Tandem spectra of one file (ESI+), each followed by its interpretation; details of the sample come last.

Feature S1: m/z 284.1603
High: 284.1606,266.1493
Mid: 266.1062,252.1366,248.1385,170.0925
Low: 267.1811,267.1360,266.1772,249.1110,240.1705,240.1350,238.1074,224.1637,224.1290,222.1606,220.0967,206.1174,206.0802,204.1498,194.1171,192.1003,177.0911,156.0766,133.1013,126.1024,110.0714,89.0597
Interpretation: Fragment formulas: 266.1493 C13H20N3O3+, 170.0925 C7H12N3O2+. Ion formula probably C13H22N3O4+. Observed at 3.6 min.

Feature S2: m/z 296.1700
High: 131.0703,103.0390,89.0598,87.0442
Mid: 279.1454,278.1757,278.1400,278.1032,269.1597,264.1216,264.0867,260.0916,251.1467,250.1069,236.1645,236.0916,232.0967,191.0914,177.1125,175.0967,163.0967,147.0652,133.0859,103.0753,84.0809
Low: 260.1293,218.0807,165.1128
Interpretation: [M+NH4]+ of C12H22O7; best candidate, uncertain: 1,4,7,10,13,16-hexaoxacyclooctadecan-2-one, O=C1COCCOCCOCCOCCOCCO1. Observed at 3.7 min.
Ranked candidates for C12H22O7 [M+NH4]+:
0.64 1,4,7,10,13,16-hexaoxacyclooctadecan-2-one, O=C1COCCOCCOCCOCCOCCO1
0.36 none of these

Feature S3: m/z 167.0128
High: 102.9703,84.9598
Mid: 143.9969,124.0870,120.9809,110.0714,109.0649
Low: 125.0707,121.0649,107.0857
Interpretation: Likely inorganic or metal-containing ion. Observed at 3.7 min.

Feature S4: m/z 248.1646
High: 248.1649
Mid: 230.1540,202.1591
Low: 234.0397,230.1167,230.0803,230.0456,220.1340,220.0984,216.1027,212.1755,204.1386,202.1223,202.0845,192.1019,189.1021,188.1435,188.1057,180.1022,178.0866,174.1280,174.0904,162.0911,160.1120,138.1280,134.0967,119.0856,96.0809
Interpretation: Fragments: 230.1540 C15H20NO+, 202.1591 C14H20N+, 202.1223 C13H16NO+, 96.0809 C6H10N+. Ion C15H22NO2+, likely [M+H]+ of C15H21NO2; structure open. Observed at 3.9 min.

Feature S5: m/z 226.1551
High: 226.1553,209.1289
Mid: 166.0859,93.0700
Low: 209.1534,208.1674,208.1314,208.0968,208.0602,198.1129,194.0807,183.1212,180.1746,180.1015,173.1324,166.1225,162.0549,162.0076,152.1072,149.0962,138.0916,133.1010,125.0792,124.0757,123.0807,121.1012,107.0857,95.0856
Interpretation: Main product ions: 209.1289 C11H17N2O2+, 180.1015 C10H14NO2+, 166.0859 C9H12NO2+, 149.0962 C10H13O+, 121.1012 C9H13+, 93.0700 C7H9+. Ion C11H20N3O2+, likely [M+H]+ of C11H19N3O2; structure open. Observed at 3.9 min.

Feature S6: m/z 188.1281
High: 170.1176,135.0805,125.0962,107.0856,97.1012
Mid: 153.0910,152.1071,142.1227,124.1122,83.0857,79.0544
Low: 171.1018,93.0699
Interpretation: Peaks explained: 170.1176 C9H16NO2+, 125.0962 C8H13O+. [M+H]+ of C9H17NO3; best candidate, uncertain: 9-amino-9-oxononanoic acid, NC(=O)CCCCCCCC(=O)O. Observed at 4.1 min.
Ranked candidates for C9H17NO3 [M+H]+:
0.53 9-amino-9-oxononanoic acid, NC(=O)CCCCCCCC(=O)O
0.07 8-amino-7-oxononanoic acid, CC(N)C(=O)CCCCCC(=O)O
0.05 8-amino-2-methyl-8-oxooctanoic acid, CC(CCCCCC(N)=O)C(=O)O
0.35 none of these

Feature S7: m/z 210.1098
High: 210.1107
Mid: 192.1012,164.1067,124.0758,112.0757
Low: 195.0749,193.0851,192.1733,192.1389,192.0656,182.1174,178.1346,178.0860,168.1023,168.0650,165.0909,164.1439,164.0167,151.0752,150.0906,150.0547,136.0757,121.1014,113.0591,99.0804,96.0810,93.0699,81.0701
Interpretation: Assigned ions: 124.0758 C7H10NO+, 112.0757 C6H10NO+. Ion formula probably C9H17NNaO3+. Observed at 4.1 min.

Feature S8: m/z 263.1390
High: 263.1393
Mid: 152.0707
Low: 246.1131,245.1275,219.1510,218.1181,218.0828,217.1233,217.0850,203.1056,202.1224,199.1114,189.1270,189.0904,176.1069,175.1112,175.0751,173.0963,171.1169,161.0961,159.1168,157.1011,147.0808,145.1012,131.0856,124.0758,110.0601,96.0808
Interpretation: Composition C14H19N2O3+; not identified further. This scan alone may not settle the call. Observed at 4.1 min.

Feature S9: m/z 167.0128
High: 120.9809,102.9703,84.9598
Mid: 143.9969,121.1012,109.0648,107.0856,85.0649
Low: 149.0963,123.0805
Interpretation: Likely inorganic or metal-containing ion. Observed at 4.3 min.

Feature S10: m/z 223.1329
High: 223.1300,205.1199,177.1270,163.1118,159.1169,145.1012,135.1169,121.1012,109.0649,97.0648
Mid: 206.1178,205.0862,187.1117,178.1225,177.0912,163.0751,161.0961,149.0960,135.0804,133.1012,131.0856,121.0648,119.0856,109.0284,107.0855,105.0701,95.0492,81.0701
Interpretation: Precursor loses 2 H2O to 187.1117, CH2O2 to 177.1270, C2H4O2 to 163.1118, CH2O2 + H2O to 159.1169. Fragments with one fitting formula: 163.1118 C11H15O+, 159.1169 C12H15+, 145.1012 C11H13+, 135.1169 C10H15+, 121.1012 C9H13+, 109.0649 C7H9O+, 97.0648 C6H9O+, 95.0492 C6H7O+. Observed at 4.4 min.

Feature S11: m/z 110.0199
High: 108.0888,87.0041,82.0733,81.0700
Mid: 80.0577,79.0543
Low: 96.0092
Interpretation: Probably not a sample metabolite as such: magnesium adduct ion, MgC2H4N3O+. This scan alone may not settle the call. Observed at 4.5 min.

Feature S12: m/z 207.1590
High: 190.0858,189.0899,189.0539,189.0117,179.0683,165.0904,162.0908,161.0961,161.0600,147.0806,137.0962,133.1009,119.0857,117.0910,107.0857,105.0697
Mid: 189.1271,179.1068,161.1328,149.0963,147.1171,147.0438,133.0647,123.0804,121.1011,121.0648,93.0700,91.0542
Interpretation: Composition C10H23O4+; not identified further. This scan alone may not settle the call. Observed at 4.5 min.

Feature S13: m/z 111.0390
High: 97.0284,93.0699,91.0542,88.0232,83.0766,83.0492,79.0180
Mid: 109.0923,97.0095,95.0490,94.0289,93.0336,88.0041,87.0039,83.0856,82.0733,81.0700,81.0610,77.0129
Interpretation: Unknown. Observed at 4.5 min.

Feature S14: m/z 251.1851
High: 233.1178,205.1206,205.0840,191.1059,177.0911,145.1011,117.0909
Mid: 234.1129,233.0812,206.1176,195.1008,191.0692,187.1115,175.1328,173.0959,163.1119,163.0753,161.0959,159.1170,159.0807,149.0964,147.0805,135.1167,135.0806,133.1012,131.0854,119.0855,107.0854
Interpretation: Candidate ion formulas, none certain: C12H27O5+ (score 0.14, explains 37%). Fragments with one fitting formula: 117.0909 C6H13O2+. Observed at 4.5 min.

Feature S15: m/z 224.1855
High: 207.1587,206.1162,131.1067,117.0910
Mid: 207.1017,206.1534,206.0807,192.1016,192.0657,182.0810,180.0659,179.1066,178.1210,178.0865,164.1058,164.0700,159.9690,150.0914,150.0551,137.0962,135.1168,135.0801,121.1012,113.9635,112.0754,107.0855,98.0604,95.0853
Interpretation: Main product ions: 207.1587 C10H23O4+, 131.1067 C7H15O2+. Ion formula probably C10H26NO4+. Observed at 4.5 min.

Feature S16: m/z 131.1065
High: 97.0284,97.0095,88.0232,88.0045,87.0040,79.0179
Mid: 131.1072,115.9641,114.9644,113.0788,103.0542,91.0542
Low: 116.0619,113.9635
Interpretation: Ion formula probably C7H15O2+. Some main peaks are unassigned, so the spectrum may be mixed. Observed at 4.5 min.

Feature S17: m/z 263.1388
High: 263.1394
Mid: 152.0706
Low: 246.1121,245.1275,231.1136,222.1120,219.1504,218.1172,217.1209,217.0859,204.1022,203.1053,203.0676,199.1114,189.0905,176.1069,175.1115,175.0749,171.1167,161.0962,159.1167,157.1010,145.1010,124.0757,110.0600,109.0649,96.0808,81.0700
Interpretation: Composition C14H19N2O3+; not identified further. This scan alone may not settle the call. Observed at 4.6 min.

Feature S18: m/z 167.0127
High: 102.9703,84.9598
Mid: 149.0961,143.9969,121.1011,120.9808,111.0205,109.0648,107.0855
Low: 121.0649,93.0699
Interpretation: Likely inorganic or metal-containing ion. This scan alone may not settle the call. Observed at 4.6 min.

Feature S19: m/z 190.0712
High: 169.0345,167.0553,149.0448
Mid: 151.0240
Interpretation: Likely siloxane background ion. Observed at 4.7 min.

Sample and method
Acquired on: Q Exactive
Run type: pooled QC
Method: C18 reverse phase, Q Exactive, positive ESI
Data set: Lab ETNP 2017 and 2018
Tags: DOM, marine metabolomes
